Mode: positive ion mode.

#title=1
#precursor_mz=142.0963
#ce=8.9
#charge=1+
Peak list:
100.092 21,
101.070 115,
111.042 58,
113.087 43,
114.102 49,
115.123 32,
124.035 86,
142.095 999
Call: Ion formula probably C6H12N3O+. Eluted at 0.6 min.

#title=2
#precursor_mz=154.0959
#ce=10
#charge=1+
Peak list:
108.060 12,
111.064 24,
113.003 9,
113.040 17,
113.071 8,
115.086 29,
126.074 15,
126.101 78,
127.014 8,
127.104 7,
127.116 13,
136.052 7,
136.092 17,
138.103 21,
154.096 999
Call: Losses from the precursor: CO to 126.101. By mass alone: 126.101 C6H12N3+, 115.086 C5H11N2O+. Eluted at 0.6 min.

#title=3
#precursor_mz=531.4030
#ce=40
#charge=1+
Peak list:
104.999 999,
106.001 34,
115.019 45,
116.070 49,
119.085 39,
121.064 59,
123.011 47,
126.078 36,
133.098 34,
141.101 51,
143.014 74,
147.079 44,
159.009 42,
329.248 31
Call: Ion formula probably C30H59O5S+. Eluted at 0.5 min.
Structure candidates for C30H58O5S [M+H]+, most likely first: Didodecyl 3,3'-sulphinylbispropionate, CCCCCCCCCCCCOC(=O)CC[S+]([O-])CCC(=O)OCCCCCCCCCCCC (38%) | none of these (62%)
Peak assignments: m/z 159.009 C6H7O3S+ | m/z 147.079 C10H11O+ | m/z 143.014 C6H7O2S+ | m/z 121.064 C8H9O+ | m/z 104.999 C3H5O2S+

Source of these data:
Organism or sample type: Homo sapiens
Mass spectrometer: Agilent 6550 QTOF
This injection: material: follicular fluid; method: HILIC positive mode; sample source: Follicular fluid; fertility status: Control
Data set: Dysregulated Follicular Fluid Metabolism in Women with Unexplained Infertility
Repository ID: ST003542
